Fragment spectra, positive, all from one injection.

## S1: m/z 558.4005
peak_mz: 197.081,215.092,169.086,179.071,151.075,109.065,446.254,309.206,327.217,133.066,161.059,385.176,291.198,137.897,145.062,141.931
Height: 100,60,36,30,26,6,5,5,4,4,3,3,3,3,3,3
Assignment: C30H56NO8+; most likely C30H52O8 as [M+NH4]+. No structure assigned. Confidence 0.87. tR 693 s.
Annotated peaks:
109.065 C7H9O+
151.075 C9H11O2+
169.086 C9H13O3+
179.071 C10H11O3+
197.081 C10H13O4+
215.092 C10H15O5+
309.206 C18H29O4+
327.217 C18H31O5+

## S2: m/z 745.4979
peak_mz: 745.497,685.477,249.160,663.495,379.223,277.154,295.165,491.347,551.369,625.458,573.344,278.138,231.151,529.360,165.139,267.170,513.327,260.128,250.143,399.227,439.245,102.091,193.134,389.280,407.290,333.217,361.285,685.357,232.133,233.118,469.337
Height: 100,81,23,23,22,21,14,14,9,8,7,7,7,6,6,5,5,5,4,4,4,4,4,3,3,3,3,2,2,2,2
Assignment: C40H70N2NaO9+; most likely C40H70N2O9 as [M+Na]+. No structure assigned. Confidence 0.71. tR 700 s.
Annotated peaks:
102.091 C5H12NO+
165.139 C10H17N2+
193.134 C11H17N2O+
249.160 C14H21N2O2+
250.143 C14H20NO3+
260.128 C15H18NO3+
267.170 C14H23N2O3+
277.154 C15H21N2O3+
278.138 C15H20NO4+
295.165 C15H23N2O4+
333.217 C19H29N2O3+
379.223 C20H31N2O5+
399.227 C21H32N2NaO4+
407.290 C23H39N2O4+
529.360 C29H50N2NaO5+
685.477 C38H66N2NaO7+ (C2H4O2 lost)
745.497 C40H70N2NaO9+ (precursor)

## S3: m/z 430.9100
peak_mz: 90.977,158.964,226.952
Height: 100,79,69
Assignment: Likely inorganic or metal-containing ion. Confidence 0.80. tR 710 s.

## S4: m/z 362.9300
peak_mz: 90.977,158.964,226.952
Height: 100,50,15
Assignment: Probably not a sample metabolite as such: salt cluster ion, C2H9O10SNa6+. Confidence 0.97. tR 704 s.

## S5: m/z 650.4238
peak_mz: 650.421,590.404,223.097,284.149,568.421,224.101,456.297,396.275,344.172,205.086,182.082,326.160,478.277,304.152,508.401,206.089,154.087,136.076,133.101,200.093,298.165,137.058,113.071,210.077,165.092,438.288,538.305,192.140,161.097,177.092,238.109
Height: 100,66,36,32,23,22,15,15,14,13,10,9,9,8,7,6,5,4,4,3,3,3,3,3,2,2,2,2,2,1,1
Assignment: C34H61NNaO9+; most likely C34H61NO9 as [M+Na]+. No structure assigned. This scan alone may not settle the call. Confidence 0.71. tR 698 s.
Annotated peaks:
133.101 C10H13+
136.076 C8H10NO+
137.058 C6H10NaO2+
154.087 C8H12NO2+
182.082 C9H12NO3+
200.093 C9H14NO4+
205.086 C12H13O3+
223.097 C12H15O4+
284.149 C14H22NO5+
298.165 C15H24NO5+
304.152 C15H23NNaO4+
326.160 C16H24NO6+
344.172 C16H26NO7+
396.275 C22H38NO5+
456.297 C24H42NO7+ (C10H19NaO2 lost)
478.277 C24H41NNaO7+ (C10H20O2 lost)
508.401 C30H54NO5+ (C4H7NaO4 lost)
568.421 C32H58NO7+ (C2H3NaO2 lost)
590.404 C32H57NNaO7+ (C2H4O2 lost)
650.421 C34H61NNaO9+ (precursor)

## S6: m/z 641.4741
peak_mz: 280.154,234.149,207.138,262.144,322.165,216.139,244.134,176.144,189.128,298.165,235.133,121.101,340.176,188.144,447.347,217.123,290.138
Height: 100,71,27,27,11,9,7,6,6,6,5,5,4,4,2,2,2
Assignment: Best ion formula, uncertain: C35H65N2O8+. Confidence 0.68. tR 693 s.
Annotated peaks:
121.101 C9H13+
176.144 C12H18N+
189.128 C13H17O+
207.138 C13H19O2+
216.139 C14H18NO+
234.149 C14H20NO2+
235.133 C14H19O3+
244.134 C15H18NO2+
262.144 C15H20NO3+
280.154 C15H22NO4+
298.165 C15H24NO5+
322.165 C17H24NO5+

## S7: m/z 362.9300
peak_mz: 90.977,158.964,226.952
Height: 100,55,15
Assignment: Probably not a sample metabolite as such: salt cluster ion, C2H9O10SNa6+. Confidence 0.97. tR 718 s.

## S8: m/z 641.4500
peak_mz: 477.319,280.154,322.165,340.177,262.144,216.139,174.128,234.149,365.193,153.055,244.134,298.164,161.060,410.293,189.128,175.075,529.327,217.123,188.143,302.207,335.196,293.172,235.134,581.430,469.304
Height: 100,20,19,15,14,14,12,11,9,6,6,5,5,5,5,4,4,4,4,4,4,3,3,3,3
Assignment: Best ion formula, uncertain: C36H62N2NaO6+. Another ion of the same compound would help confirm this. Confidence 0.64. tR 702 s.
Annotated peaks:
153.055 C8H9O3+
161.060 C10H9O2+
174.128 C12H16N+
175.075 C11H11O2+
188.143 C13H18N+
189.128 C13H17O+
216.139 C14H18NO+
217.123 C14H17O2+
234.149 C14H20NO2+
244.134 C15H18NO2+
262.144 C15H20NO3+
280.154 C15H22NO4+
298.164 C13H25NNaO5+
322.165 C17H24NO5+
340.177 C17H26NO6+
365.193 C18H30NaO6+
477.319 C26H46NaO6+ (C10H16N2 lost)
529.327 C28H46N2NaO6+ (C8H16 lost)

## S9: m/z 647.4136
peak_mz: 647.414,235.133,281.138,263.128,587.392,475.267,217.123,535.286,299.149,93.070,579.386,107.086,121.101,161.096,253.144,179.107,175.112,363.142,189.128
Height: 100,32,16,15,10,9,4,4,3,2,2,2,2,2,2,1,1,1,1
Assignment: Best ion formula, uncertain: C35H60NaO9+. Confidence 0.76. tR 715 s.
Annotated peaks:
93.070 C7H9+
107.086 C8H11+
121.101 C9H13+
161.096 C11H13O+
175.112 C12H15O+
179.107 C11H15O2+
217.123 C14H17O2+
235.133 C14H19O3+
253.144 C14H21O4+
263.128 C15H19O4+
281.138 C15H21O5+
299.149 C15H23O6+
363.142 C17H24NaO7+
475.267 C25H40NaO7+ (C10H20O2 lost)
535.286 C27H44NaO9+ (C8H16 lost)
579.386 C31H56NaO8+ (C4H4O lost)
587.392 C33H56NaO7+ (C2H4O2 lost)
647.414 C35H60NaO9+ (precursor)

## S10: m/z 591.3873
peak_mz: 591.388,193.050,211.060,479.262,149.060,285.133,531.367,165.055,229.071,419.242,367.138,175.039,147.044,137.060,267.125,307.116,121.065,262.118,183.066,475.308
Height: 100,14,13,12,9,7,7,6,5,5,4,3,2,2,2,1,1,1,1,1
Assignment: Best ion formula, uncertain: C32H56NaO8+. Confidence 0.68. tR 721 s.
Annotated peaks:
121.065 C8H9O+
137.060 C8H9O2+
147.044 C9H7O2+
149.060 C9H9O2+
165.055 C9H9O3+
175.039 C10H7O3+
193.050 C10H9O4+
211.060 C10H11O5+
229.071 C10H13O6+
285.133 C14H21O6+
307.116 C14H20NaO6+
367.138 C16H24NaO8+
419.242 C22H36NaO6+ (C10H20O2 lost)
479.262 C24H40NaO8+ (C8H16 lost)
531.367 C30H52NaO6+ (C2H4O2 lost)
591.388 C32H56NaO8+ (precursor)

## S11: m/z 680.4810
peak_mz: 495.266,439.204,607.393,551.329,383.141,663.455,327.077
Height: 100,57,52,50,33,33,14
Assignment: Likely Tris(2,4-di-tert-butylphenyl)phosphate, CC(C)(C)c1ccc(OP(=O)(Oc2ccc(C(C)(C)C)cc2C(C)(C)C)Oc2ccc(C(C)(C)C)cc2C(C)(C)C)c(C(C)(C)C)c1 (C42H63O4P, [M+NH4]+). Class: Organic phosphoric acids and derivatives. Confidence 0.84. tR 694 s.
Annotated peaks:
327.077 C18H16O4P+
383.141 C22H24O4P+
439.204 C26H32O4P+
495.266 C30H40O4P+ (C12H27N lost)
551.329 C34H48O4P+ (C8H19N lost)
607.393 C38H56O4P+ (C4H11N lost)
663.455 C42H64O4P+ (NH3 lost)
Structure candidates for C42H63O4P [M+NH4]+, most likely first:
Tris(2,4-di-tert-butylphenyl)phosphate, CC(C)(C)c1ccc(OP(=O)(Oc2ccc(C(C)(C)C)cc2C(C)(C)C)Oc2ccc(C(C)(C)C)cc2C(C)(C)C)c(C(C)(C)C)c1 0.84
none of these 0.16

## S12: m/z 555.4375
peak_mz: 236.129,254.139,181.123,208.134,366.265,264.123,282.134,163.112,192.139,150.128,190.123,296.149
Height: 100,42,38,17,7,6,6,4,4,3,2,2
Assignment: Formula candidates: C31H59N2O6+ (100% of fragment height). Assuming C31H59N2O6+: assigned ions: 366.265 C21H36NO4+, 282.134 C14H20NO5+, 264.123 C14H18NO4+, 254.139 C13H20NO4+, 236.129 C13H18NO3+, 208.134 C12H18NO2+, 181.123 C11H17O2+, 163.112 C11H15O+. tR 698 s.

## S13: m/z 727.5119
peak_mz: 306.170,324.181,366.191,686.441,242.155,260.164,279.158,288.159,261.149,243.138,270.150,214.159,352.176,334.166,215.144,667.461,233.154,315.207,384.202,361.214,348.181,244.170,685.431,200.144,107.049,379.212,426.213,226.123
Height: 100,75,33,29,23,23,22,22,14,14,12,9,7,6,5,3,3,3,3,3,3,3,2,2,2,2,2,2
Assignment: Formula candidates: C39H71N2O10+ (89% of fragment height). tR 694 s.

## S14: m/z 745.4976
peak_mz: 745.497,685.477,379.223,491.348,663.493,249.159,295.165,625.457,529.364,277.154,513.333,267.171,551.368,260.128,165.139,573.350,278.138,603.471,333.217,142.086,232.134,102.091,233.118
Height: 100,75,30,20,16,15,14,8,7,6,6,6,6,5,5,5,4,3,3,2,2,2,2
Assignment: C40H70N2NaO9+; most likely C40H70N2O9 as [M+Na]+. No structure assigned. Confidence 0.71. tR 714 s.
Annotated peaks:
165.139 C10H17N2+
249.159 C14H21N2O2+
260.128 C15H18NO3+
267.171 C14H23N2O3+
277.154 C15H21N2O3+
278.138 C15H20NO4+
295.165 C15H23N2O4+
333.217 C19H29N2O3+
379.223 C20H31N2O5+
529.364 C31H49N2O5+
573.350 C30H50N2NaO7+ (C10H20O2 lost)
603.471 C34H64N2NaO5+ (C6H6O4 lost)
685.477 C38H66N2NaO7+ (C2H4O2 lost)
745.497 C40H70N2NaO9+ (precursor)

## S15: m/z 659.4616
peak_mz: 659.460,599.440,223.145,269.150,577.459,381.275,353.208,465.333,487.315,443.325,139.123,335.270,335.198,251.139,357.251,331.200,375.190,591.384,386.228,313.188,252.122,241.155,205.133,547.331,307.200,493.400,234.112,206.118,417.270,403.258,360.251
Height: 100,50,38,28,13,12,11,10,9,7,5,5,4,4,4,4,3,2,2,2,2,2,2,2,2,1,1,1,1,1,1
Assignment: C36H64N2NaO7+; most likely C36H64N2O7 as [M+Na]+. No structure assigned. Confidence 0.88. tR 720 s.
Annotated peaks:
139.123 C8H15N2+
223.145 C12H19N2O2+
251.139 C13H19N2O3+
269.150 C13H21N2O4+
331.200 C17H28N2NaO3+
335.270 C20H35N2O2+
357.251 C20H34N2NaO2+
375.190 C18H28N2NaO5+
443.325 C25H44N2NaO3+
487.315 C26H44N2NaO5+ (C10H20O2 lost)
577.459 C34H61N2O5+ (C2H3NaO2 lost)
599.440 C34H60N2NaO5+ (C2H4O2 lost)
659.460 C36H64N2NaO7+ (precursor)

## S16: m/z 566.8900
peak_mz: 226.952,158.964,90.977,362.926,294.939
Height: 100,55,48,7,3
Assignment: Likely inorganic or metal-containing ion. Confidence 0.80. tR 719 s.

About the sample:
Source: Pseudo-nitzschia delicatissima
Acquired on: Q-Exactive
This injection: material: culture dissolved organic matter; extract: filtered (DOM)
Data set: Pseudonitzschia Metabolomes
Accession: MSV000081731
